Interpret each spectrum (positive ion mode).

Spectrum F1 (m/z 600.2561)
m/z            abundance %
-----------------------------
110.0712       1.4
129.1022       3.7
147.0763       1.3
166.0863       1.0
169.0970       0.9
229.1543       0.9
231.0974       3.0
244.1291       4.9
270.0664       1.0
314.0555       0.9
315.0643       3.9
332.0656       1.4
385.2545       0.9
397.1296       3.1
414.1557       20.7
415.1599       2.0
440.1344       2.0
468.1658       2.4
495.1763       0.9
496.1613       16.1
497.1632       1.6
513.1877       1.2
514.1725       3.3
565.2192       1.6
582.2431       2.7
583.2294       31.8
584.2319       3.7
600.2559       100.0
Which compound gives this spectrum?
Mass differences fit NH3 to 583.2294. Tentative formulas, best first: C30H38N3O10+ (score 0.54, explains 92%); C31H39FN3O6S+ (score 0.11, explains 100%). If C30H38N3O10+: main product ions: 583.2294 C30H35N2O10+, 582.2431 C30H36N3O9+, 565.2192 C30H33N2O9+, 514.1725 C26H28NO10+, 496.1613 C26H26NO9+, 468.1658 C25H26NO8+, 440.1344 C23H22NO8+, 414.1557 C22H24NO7+, 397.1296 C22H21O7+, 315.0643 C20H11O4+, 244.1291 C10H18N3O4+, 231.0974 C9H15N2O5+, 147.0763 C5H11N2O3+, 129.1022 C6H13N2O+, 110.0712 C5H8N3+. Elutes at 1.6 min.

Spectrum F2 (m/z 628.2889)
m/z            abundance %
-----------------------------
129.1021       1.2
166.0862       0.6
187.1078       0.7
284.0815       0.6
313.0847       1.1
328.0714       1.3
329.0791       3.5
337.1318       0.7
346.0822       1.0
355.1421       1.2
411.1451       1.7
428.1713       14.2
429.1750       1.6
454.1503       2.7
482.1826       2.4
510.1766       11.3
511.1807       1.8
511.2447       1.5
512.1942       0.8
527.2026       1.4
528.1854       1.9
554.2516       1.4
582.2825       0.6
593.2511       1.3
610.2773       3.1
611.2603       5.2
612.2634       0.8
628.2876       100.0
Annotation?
Mass differences fit NH3 to 611.2603, H2O to 610.2773. Tentative formulas, best first: C32H42N3O10+ (score 0.16, explains 96%). Elutes at 1.6 min.

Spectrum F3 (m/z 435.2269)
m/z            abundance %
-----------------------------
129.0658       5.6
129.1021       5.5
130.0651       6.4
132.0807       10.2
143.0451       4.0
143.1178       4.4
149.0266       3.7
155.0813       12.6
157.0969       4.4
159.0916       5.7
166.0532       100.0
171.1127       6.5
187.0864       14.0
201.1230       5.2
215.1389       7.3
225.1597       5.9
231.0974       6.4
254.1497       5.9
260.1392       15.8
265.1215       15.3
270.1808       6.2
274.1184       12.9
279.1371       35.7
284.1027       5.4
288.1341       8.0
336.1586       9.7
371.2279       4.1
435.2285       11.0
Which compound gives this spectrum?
Best ion formula, uncertain: C18H35N4O6S+. Elutes at 1.6 min.
Candidates for C18H34N4O6S [M+H]+, with the chance of each: CCC(C)C(NC(=O)C(CCCCN)NC=O)C(=O)NC(CCS(C)=O)C(=O)O (in silico), p=11%; CC(=O)NC(CCCCN)C(=O)NC(C(=O)NC(CCS(C)=O)C(=O)O)C(C)C (in silico), p=3%; something else, p=86%
Peak formulas, by exact mass: 435.2285 C18H35N4O6S+ (precursor); 371.2279 C17H31N4O5+ (loss of CH4OS); 336.1586 C13H26N3O5S+ (loss of C5H9NO); 288.1341 C15H18N3O3+; 279.1371 C11H23N2O4S+; 270.1808 C13H24N3O3+; 265.1215 C10H21N2O4S+; 254.1497 C12H20N3O3+; 231.0974 C9H15N2O5+; 225.1597 C12H21N2O2+; 215.1389 C10H19N2O3+; 201.1230 C9H17N2O3+; 187.0864 C11H11N2O+; 171.1127 C8H15N2O2+; 166.0532 C5H12NO3S+; 159.0916 C10H11N2+; 157.0969 C7H13N2O2+; 155.0813 C7H11N2O2+; 143.1178 C7H15N2O+; 132.0807 C9H10N+; 130.0651 C9H8N+; 129.1021 C6H13N2O+; 129.0658 C5H9N2O2+

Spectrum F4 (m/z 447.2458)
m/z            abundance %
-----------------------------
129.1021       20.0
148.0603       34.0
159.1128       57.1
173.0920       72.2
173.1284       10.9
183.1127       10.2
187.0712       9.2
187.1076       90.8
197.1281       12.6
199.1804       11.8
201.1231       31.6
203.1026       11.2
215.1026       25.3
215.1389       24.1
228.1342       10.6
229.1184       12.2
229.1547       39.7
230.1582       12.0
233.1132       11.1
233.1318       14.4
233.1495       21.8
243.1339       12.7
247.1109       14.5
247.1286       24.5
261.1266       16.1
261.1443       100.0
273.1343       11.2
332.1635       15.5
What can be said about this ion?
Best ion formula, uncertain: C19H35N4O8+. This ion alone may not settle the call. Elutes at 1.6 min.
Peak formulas, by exact mass: 273.1343 C13H21O6+; 261.1443 C11H21N2O5+; 247.1286 C10H19N2O5+; 243.1339 C11H19N2O4+; 233.1495 C10H21N2O4+; 233.1132 C9H17N2O5+; 229.1547 C11H21N2O3+; 229.1184 C10H17N2O4+; 228.1342 C10H18N3O3+; 215.1389 C10H19N2O3+; 215.1026 C9H15N2O4+; 203.1026 C8H15N2O4+; 201.1231 C9H17N2O3+; 199.1804 C11H23N2O+; 197.1281 C10H17N2O2+; 187.1076 C8H15N2O3+; 187.0712 C7H11N2O4+; 183.1127 C9H15N2O2+; 173.1284 C8H17N2O2+; 173.0920 C7H13N2O3+; 159.1128 C7H15N2O2+; 148.0603 C5H10NO4+; 129.1021 C6H13N2O+

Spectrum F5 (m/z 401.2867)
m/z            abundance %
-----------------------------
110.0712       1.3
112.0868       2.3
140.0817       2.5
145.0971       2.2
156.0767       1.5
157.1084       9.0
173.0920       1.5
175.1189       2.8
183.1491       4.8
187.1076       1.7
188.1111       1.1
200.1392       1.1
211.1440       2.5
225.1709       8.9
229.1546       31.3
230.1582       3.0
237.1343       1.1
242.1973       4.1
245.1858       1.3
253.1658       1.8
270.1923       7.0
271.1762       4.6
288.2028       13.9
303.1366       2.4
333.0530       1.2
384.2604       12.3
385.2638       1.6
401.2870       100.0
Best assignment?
Tentatively Leu-Arg-Ile, CCC(C)C(NC(=O)C(CCCN=C(N)N)NC(=O)C(N)CC(C)C)C(=O)O or a related isomer (C18H36N6O4, [M+H]+). Likely class: Polypeptides. Elutes at 1.6 min.
Peak formulas, by exact mass: 401.2870 C18H37N6O4+ (precursor); 384.2604 C18H34N5O4+ (loss of NH3); 288.2028 C12H26N5O3+; 271.1762 C12H23N4O3+; 270.1923 C12H24N5O2+; 253.1658 C12H21N4O2+; 245.1858 C12H25N2O3+; 242.1973 C11H24N5O+; 229.1546 C11H21N2O3+; 225.1709 C11H21N4O+; 211.1440 C11H19N2O2+; 187.1076 C8H15N2O3+; 183.1491 C10H19N2O+; 175.1189 C6H15N4O2+; 173.0920 C7H13N2O3+; 157.1084 C6H13N4O+; 156.0767 C6H10N3O2+; 145.0971 C6H13N2O2+; 140.0817 C6H10N3O+; 112.0868 C5H10N3+; 110.0712 C5H8N3+

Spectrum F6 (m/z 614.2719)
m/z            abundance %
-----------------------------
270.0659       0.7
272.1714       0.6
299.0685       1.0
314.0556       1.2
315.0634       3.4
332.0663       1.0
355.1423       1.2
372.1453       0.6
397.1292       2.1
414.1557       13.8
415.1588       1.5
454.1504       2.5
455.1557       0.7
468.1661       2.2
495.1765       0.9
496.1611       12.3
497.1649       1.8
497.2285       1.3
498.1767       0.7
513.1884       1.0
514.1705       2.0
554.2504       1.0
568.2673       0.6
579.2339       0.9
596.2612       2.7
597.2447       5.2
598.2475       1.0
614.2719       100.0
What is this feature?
Mass differences fit NH3 to 597.2447, H2O to 596.2612. Tentative formulas, best first: C31H40N3O10+ (score 0.26, explains 92%). Elutes at 1.6 min.

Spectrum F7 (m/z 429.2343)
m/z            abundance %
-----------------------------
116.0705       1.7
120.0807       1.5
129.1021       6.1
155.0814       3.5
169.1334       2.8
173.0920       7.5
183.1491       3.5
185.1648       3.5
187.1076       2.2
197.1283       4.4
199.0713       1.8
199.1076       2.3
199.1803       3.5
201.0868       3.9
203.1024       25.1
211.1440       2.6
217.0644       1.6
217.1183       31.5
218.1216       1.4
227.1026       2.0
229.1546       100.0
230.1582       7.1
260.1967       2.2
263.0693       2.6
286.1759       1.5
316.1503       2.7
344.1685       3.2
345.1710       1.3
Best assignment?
Best ion formula, uncertain: C19H33N4O7+. Elutes at 1.6 min.
Peak formulas, by exact mass: 229.1546 C11H21N2O3+; 217.1183 C9H17N2O4+; 203.1024 C8H15N2O4+; 197.1283 C10H17N2O2+; 173.0920 C7H13N2O3+; 129.1021 C6H13N2O+

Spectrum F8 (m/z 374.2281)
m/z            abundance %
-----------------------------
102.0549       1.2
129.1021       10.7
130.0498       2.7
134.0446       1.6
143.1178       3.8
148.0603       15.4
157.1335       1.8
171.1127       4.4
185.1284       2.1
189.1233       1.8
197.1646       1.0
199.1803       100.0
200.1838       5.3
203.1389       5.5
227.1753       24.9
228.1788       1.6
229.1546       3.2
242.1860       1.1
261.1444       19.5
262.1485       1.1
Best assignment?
Tentatively Leu-Ile-Glu, CCC(C)C(NC(=O)C(N)CC(C)C)C(=O)NC(CCC(=O)O)C(=O)O or a related isomer (C17H31N3O6, [M+H]+). Elutes at 1.6 min.
Candidates for C17H31N3O6 [M+H]+, with the chance of each: Leu-Leu-Glu, CC(C)CC(N)C(=O)NC(CC(C)C)C(=O)NC(CCC(=O)O)C(=O)O, p=15%; Ile-Ile-Glu, CCC(C)C(N)C(=O)NC(C(=O)NC(CCC(=O)O)C(=O)O)C(C)CC, p=6%; Ile-Leu-Glu, CCC(C)C(N)C(=O)NC(CC(C)C)C(=O)NC(CCC(=O)O)C(=O)O, p=4%; Leu-Ile-Glu, CCC(C)C(NC(=O)C(N)CC(C)C)C(=O)NC(CCC(=O)O)C(=O)O, p=3%; something else, p=72%
Peak formulas, by exact mass: 261.1444 C11H21N2O5+; 227.1753 C12H23N2O2+; 203.1389 C9H19N2O3+; 199.1803 C11H23N2O+; 171.1127 C8H15N2O2+; 148.0603 C5H10NO4+; 129.1021 C6H13N2O+

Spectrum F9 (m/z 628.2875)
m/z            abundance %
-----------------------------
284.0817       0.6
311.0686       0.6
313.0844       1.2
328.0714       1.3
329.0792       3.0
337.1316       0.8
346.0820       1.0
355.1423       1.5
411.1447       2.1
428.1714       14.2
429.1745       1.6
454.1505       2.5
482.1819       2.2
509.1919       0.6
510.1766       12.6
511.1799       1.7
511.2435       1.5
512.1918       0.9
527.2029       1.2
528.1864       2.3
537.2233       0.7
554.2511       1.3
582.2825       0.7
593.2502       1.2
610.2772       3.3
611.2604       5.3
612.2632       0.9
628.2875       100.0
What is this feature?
Mass differences fit NH3 to 611.2604, H2O to 610.2772. Tentative formulas, best first: C32H42N3O10+ (score 0.30, explains 96%). Elutes at 1.6 min.

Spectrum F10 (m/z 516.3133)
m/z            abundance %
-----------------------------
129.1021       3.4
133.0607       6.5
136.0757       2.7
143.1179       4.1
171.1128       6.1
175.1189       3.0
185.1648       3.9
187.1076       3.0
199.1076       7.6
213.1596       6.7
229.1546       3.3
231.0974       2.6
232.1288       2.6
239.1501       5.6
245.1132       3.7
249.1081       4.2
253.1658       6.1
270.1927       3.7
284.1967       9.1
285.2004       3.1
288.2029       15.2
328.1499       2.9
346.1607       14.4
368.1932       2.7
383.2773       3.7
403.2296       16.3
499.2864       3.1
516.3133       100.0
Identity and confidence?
Ion C22H42N7O7+, likely [M+H]+ of C22H41N7O7; structure open. This scan alone may not settle the call. Elutes at 1.7 min.
Peak formulas, by exact mass: 516.3133 C22H42N7O7+ (precursor); 499.2864 C22H39N6O7+ (loss of NH3); 403.2296 C16H31N6O6+; 368.1932 C16H26N5O5+; 346.1607 C14H24N3O7+; 328.1499 C14H22N3O6+; 288.2029 C12H26N5O3+; 284.1967 C14H26N3O3+; 270.1927 C12H24N5O2+; 249.1081 C9H17N2O6+; 245.1132 C10H17N2O5+; 232.1288 C9H18N3O4+; 231.0974 C9H15N2O5+; 229.1546 C11H21N2O3+; 213.1596 C11H21N2O2+; 199.1076 C9H15N2O3+; 187.1076 C8H15N2O3+; 185.1648 C10H21N2O+; 175.1189 C6H15N4O2+; 171.1128 C8H15N2O2+; 143.1179 C7H15N2O+; 136.0757 C8H10NO+; 133.0607 C4H9N2O3+; 129.1021 C6H13N2O+

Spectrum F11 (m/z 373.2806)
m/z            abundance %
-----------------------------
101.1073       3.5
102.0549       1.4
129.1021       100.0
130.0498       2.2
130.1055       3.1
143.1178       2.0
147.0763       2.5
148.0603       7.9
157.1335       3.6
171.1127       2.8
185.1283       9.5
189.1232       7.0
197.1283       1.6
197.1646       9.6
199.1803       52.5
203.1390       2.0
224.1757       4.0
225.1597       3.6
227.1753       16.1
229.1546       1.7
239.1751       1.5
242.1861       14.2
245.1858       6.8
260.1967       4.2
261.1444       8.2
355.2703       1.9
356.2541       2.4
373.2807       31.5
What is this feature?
Tentatively Leu-Lys-Leu, CC(C)CC(N)C(=O)NC(CCCCN)C(=O)NC(CC(C)C)C(=O)O or a related isomer (C18H36N4O4, [M+H]+). Elutes at 1.7 min.
Peak formulas, by exact mass: 373.2807 C18H37N4O4+ (precursor); 260.1967 C12H26N3O3+; 245.1858 C12H25N2O3+; 242.1861 C12H24N3O2+; 227.1753 C12H23N2O2+; 199.1803 C11H23N2O+; 197.1646 C11H21N2O+; 189.1232 C8H17N2O3+; 185.1283 C9H17N2O2+; 148.0603 C5H10NO4+; 129.1021 C6H13N2O+

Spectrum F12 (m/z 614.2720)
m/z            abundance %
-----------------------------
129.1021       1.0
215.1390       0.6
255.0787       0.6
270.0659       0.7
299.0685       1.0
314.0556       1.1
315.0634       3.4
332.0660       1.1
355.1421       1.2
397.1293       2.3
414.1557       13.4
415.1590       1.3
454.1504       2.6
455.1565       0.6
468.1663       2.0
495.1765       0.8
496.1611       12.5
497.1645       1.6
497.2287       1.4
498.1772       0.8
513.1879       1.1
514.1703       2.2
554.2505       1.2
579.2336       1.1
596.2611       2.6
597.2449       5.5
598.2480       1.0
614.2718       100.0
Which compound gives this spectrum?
Mass differences fit NH3 to 597.2449, H2O to 596.2611. Tentative formulas, best first: C31H40N3O10+ (score 0.36, explains 93%). Elutes at 1.7 min.

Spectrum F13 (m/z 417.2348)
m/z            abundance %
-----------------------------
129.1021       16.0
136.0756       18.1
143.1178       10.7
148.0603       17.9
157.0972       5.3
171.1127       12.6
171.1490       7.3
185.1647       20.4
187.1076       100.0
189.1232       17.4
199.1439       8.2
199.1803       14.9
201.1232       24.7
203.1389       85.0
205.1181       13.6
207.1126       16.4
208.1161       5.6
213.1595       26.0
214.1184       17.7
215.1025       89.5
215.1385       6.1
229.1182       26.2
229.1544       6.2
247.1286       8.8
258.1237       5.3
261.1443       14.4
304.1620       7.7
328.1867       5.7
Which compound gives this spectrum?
Ion C18H33N4O7+, likely [M+H]+ of C18H32N4O7; structure open. Elutes at 1.7 min.
Peak formulas, by exact mass: 328.1867 C15H26N3O5+ (loss of C3H7NO2); 261.1443 C11H21N2O5+; 247.1286 C10H19N2O5+; 229.1544 C11H21N2O3+; 229.1182 C10H17N2O4+; 215.1385 C10H19N2O3+; 215.1025 C9H15N2O4+; 214.1184 C9H16N3O3+; 213.1595 C11H21N2O2+; 207.1126 C11H15N2O2+; 205.1181 C8H17N2O4+; 203.1389 C9H19N2O3+; 201.1232 C9H17N2O3+; 199.1803 C11H23N2O+; 199.1439 C10H19N2O2+; 189.1232 C8H17N2O3+; 187.1076 C8H15N2O3+; 185.1647 C10H21N2O+; 171.1490 C9H19N2O+; 171.1127 C8H15N2O2+; 157.0972 C7H13N2O2+; 148.0603 C5H10NO4+; 143.1178 C7H15N2O+; 136.0756 C8H10NO+; 129.1021 C6H13N2O+

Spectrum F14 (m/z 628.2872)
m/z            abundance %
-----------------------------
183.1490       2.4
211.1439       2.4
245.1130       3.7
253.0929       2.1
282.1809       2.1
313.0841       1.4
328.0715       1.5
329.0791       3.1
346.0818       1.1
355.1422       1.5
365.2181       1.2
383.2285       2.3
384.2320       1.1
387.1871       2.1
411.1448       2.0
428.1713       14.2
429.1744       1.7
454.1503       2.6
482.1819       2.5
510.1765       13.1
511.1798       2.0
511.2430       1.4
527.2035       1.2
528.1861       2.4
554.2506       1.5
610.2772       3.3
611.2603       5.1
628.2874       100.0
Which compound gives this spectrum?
Mass differences fit NH3 to 611.2603, H2O to 610.2772. Tentative formulas, best first: C32H42N3O10+ (score 0.31, explains 96%). Elutes at 1.7 min.

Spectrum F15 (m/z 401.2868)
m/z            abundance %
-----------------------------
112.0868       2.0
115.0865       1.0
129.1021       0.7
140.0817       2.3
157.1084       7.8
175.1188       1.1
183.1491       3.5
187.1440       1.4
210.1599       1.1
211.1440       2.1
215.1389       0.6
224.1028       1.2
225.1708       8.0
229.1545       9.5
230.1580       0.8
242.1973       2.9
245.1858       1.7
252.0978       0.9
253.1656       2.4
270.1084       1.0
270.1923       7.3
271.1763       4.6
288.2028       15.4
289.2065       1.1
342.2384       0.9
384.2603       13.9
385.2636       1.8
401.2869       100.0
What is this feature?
Tentatively Leu-Arg-Ile, CCC(C)C(NC(=O)C(CCCN=C(N)N)NC(=O)C(N)CC(C)C)C(=O)O or a related isomer (C18H36N6O4, [M+H]+). Likely class: Polypeptides. Elutes at 1.8 min.
Peak formulas, by exact mass: 401.2869 C18H37N6O4+ (precursor); 384.2603 C18H34N5O4+ (loss of NH3); 342.2384 C17H32N3O4+ (loss of CH5N3); 288.2028 C12H26N5O3+; 271.1763 C12H23N4O3+; 270.1923 C12H24N5O2+; 253.1656 C12H21N4O2+; 245.1858 C12H25N2O3+; 242.1973 C11H24N5O+; 229.1545 C11H21N2O3+; 225.1708 C11H21N4O+; 215.1389 C10H19N2O3+; 211.1440 C11H19N2O2+; 210.1599 C11H20N3O+; 187.1440 C9H19N2O2+; 183.1491 C10H19N2O+; 175.1188 C6H15N4O2+; 157.1084 C6H13N4O+; 140.0817 C6H10N3O+; 129.1021 C6H13N2O+; 115.0865 C5H11N2O+; 112.0868 C5H10N3+

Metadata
Sample origin: Streptomyces sp.
Mass spectrometer: Q Exactive
Medium: ISP-2 agar
Material: culture extract
Time: 14 days
Extract: methanol
Method: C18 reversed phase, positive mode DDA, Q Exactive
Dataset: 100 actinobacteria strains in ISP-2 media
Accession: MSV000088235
